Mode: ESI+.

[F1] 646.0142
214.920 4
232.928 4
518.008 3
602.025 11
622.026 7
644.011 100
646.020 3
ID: Reads as inorganic or metal-containing ion. Estimated probability 0.80. RT 0.2 min.

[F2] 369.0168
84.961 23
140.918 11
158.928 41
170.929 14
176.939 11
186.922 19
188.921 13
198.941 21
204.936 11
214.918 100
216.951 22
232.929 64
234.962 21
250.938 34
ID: Reads as inorganic or metal-containing ion. Estimated probability 0.80. RT 0.2 min.

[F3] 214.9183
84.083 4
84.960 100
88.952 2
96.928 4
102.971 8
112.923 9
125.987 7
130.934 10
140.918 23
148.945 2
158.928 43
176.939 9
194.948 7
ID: Reads as inorganic or metal-containing ion. Estimated probability 0.80. RT 0.2 min.

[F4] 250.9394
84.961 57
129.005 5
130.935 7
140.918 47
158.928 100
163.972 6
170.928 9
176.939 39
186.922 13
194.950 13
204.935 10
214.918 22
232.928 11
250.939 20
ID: Reads as inorganic or metal-containing ion. Estimated probability 0.80. RT 0.2 min.

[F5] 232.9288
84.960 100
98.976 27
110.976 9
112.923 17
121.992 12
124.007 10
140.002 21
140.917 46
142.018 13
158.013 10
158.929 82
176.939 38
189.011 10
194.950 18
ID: Reads as inorganic or metal-containing ion. Estimated probability 0.80. RT 0.2 min.

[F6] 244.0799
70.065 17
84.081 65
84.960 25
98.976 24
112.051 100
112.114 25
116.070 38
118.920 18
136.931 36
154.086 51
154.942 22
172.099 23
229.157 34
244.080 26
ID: Ranked ion formulas (unconfirmed): C8H15NNaO6+ (63% of fragment height). Small ions: 116.070 C5H10NO2+, 84.081 C5H10N+, 70.065 C4H8N+. Possible markers: 84.081 (lysine or pipecolate immonium), 70.065 (proline immonium). RT 0.2 min.

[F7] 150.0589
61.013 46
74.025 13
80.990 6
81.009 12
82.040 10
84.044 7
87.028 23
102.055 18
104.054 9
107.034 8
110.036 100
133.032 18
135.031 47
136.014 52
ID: Ion formula C5H12NO2S+; adduct and structure open. Some main peaks are unassigned, so the spectrum may be mixed. RT 0.3 min.

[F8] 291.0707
96.048 4
127.049 4 C3H8N2NaO2+
138.058 7
159.028 100 C5H4N4NaO+
164.997 5
173.128 4
174.040 16 C6H8NO5+
183.005 6
201.019 11
208.014 4
219.031 5
230.138 5
234.014 5 C7H5N3NaO5+ (loss of C3H7N)
ID: [M+Na]+ of C10H12N4O5, probably Inosine, O=c1nc[nH]c2c1ncn2C1OC(CO)C(O)C1O. Likely class: Purine nucleosides. Another ion of the same compound would help confirm this. Estimated probability 0.75. RT 0.4 min.

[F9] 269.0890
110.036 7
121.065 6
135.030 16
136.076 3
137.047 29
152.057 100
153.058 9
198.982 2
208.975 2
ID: Ion formula C10H13N4O5+; adduct and structure open. RT 0.4 min.

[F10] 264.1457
87.032 4
110.036 8 C4H4N3O+
131.058 5
135.030 9 C5H3N4O+
152.057 100 C5H6N5O+
153.040 10
200.128 17
ID: Ion C12H18N5O2+, likely [M+H]+ of C12H17N5O2; structure open. Estimated probability 0.85. RT 0.5 min.
Structure candidates for C12H17N5O2 [M+H]+, most likely first: CCCCCCC(=O)Nc1nc2nc[nH]c2c(=O)[nH]1 (in silico): 19%; something else: 81%

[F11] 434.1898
127.088 18 C6H11N2O+
169.098 67 C8H13N2O2+
183.114 11 C9H15N2O2+
201.071 36
202.072 8
218.100 8 C13H16NS+
257.200 8
272.141 13
289.173 10
323.156 22
347.156 7
374.169 15 C15H28N5O2S2+ (loss of C2H4O2)
392.179 22 C15H30N5O3S2+ (loss of C2H2O)
434.188 100 precursor
ID: Ion C17H32N5O4S2+, likely [M+H]+ of C17H31N5O4S2; structure open. A better scan would help confirm this. Estimated probability 0.81. RT 0.5 min.

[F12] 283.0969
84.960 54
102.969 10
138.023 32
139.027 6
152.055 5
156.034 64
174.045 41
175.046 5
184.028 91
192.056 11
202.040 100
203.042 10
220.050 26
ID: Reads as calcium adduct ion (CaC11H19N2O4+). Estimated probability 0.78. RT 0.6 min.

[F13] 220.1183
70.064 13 C4H8N+
79.056 6 C6H7+
84.960 10
105.070 100 C8H9+
106.074 11
106.991 5
120.084 13
122.057 7
122.098 13 C8H12N+ (loss of CH6O5)
124.075 7 C7H10NO+ (loss of C2H8O4)
179.000 6
ID: [M+H]+ of C9H17NO5, probably pantothenic acid, CC(C)(CO)C(O)C(=O)NCCC(=O)O. Estimated probability 0.75. RT 0.8 min.
Structure candidates for C9H17NO5 [M+H]+, most likely first: pantothenic acid, CC(C)(CO)C(O)C(=O)NCCC(=O)O: 75%; something else: 25%

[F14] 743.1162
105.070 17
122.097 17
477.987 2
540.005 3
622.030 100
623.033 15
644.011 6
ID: Small ions: 122.097 C8H12N+, 105.070 C8H9+. RT 0.8 min.

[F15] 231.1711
69.071 17 C5H9+
72.082 4
84.960 10
86.097 100 C5H12N+
87.098 5
ID: [M+H]+ of C11H22N2O3; a weak lead is H-Ile-Val-OH, CCC(C)C(N)C(=O)NC(C(=O)O)C(C)C or something close to it. Likely class: Carboxylic acids and derivatives. Estimated probability 0.52. RT 1.0 min.
Structure candidates for C11H22N2O3 [M+H]+, most likely first: H-Ile-Val-OH, CCC(C)C(N)C(=O)NC(C(=O)O)C(C)C: 52%; Leucylvaline, CC(C)CC(N)C(=O)NC(C(=O)O)C(C)C: 6%; something else: 42%

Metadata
Species: Acinonyx jubatus
MS platform: maXis
Study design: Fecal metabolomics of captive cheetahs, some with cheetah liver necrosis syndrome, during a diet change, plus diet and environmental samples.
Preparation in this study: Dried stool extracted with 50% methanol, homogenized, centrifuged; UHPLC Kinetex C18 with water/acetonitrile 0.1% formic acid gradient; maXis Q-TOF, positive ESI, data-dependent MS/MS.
Health: healthy
Material: feces
Project: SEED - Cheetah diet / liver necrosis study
